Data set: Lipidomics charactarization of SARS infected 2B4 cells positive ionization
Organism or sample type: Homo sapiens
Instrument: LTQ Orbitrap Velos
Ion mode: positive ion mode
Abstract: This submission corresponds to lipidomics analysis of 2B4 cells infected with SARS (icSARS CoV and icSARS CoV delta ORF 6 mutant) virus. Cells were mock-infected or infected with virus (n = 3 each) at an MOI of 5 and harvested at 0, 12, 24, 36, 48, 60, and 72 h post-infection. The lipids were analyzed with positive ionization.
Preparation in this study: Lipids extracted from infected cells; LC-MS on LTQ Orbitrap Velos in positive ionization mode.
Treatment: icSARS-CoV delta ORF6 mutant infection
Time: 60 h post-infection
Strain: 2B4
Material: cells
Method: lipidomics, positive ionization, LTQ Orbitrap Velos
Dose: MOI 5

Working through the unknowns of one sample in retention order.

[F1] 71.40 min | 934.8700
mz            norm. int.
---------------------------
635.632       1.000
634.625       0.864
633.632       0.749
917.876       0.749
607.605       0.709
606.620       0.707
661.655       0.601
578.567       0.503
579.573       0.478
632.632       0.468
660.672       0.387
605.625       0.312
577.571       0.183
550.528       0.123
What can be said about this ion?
Best ion formula, uncertain: C59H116NO6+. A better scan would help confirm this.

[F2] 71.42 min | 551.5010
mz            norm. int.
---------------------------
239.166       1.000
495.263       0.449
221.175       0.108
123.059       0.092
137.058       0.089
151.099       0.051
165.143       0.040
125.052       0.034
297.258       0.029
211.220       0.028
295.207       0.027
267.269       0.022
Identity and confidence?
The ion is C35H67O4+. A better scan would help confirm this.

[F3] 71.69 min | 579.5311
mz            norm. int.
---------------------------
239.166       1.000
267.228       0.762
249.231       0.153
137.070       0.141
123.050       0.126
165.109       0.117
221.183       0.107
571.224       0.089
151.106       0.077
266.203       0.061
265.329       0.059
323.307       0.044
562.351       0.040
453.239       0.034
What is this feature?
The ion is C37H71O4+. A better scan would help confirm this.

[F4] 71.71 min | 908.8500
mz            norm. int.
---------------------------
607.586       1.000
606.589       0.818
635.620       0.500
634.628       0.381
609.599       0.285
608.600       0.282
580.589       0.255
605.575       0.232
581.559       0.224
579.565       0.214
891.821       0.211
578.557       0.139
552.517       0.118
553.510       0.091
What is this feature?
Best ion formula, uncertain: C57H112NO6+. The selected precursor is its M+2 isotope peak.

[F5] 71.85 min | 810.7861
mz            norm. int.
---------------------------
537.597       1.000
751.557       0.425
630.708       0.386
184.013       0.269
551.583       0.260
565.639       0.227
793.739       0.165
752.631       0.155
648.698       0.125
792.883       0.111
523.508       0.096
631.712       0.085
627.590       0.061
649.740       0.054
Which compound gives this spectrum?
Best ion formula, uncertain: C51H104NO5+.

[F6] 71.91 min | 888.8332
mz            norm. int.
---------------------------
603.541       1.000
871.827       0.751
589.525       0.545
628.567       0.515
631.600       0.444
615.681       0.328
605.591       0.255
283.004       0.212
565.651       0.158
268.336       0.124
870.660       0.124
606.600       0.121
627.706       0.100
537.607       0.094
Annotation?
Best ion formula, uncertain: C57H110NO5+.

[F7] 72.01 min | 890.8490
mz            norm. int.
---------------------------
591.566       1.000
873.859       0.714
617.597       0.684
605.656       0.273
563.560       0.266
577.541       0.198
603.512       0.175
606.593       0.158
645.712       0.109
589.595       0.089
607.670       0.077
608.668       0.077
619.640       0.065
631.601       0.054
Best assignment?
Best ion formula, uncertain: C57H112NO5+.

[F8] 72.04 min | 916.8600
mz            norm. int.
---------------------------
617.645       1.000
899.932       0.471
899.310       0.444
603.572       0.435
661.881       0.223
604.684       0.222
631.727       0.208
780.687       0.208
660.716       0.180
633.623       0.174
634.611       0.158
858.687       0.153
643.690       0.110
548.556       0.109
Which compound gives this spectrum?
Best ion formula, uncertain: C59H114NO5+. A better scan would help confirm this.

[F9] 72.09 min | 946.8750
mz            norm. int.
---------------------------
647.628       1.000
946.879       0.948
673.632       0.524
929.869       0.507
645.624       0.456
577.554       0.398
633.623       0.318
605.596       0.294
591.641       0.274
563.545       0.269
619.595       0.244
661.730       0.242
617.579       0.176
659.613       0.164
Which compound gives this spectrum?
Best ion formula, uncertain: C60H116NO6+.

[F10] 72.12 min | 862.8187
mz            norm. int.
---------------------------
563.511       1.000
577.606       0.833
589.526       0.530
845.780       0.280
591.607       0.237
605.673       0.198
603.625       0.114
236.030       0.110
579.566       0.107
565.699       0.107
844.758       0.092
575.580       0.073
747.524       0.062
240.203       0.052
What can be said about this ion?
Best ion formula, uncertain: C55H108NO5+.

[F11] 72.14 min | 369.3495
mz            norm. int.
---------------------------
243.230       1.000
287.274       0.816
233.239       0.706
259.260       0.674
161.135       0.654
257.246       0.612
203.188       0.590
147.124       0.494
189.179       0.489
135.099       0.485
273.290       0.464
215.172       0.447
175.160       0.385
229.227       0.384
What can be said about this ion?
The ion is C27H45+. A better scan would help confirm this. Much of the strong signal is not assigned to this ion.

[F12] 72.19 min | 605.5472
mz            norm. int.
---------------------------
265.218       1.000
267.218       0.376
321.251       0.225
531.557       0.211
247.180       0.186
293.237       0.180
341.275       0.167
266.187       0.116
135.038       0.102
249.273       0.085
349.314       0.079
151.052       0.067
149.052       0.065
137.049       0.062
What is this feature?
The ion is C39H73O4+. A better scan would help confirm this.

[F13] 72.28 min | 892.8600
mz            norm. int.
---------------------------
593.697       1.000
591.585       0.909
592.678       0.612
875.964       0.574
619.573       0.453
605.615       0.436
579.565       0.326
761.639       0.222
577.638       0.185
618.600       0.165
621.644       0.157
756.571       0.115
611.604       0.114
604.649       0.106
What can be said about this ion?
Best ion formula, uncertain: C57H114NO5+. A better scan would help confirm this.

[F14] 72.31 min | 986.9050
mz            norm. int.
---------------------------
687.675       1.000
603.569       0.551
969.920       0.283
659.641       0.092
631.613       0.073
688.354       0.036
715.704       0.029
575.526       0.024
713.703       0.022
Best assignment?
Best ion formula, uncertain: C63H120NO6+.

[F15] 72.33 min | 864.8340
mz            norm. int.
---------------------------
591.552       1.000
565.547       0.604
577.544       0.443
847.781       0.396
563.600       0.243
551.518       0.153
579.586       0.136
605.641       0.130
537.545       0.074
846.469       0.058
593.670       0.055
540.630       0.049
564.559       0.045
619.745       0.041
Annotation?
Best ion formula, uncertain: C55H110NO5+.
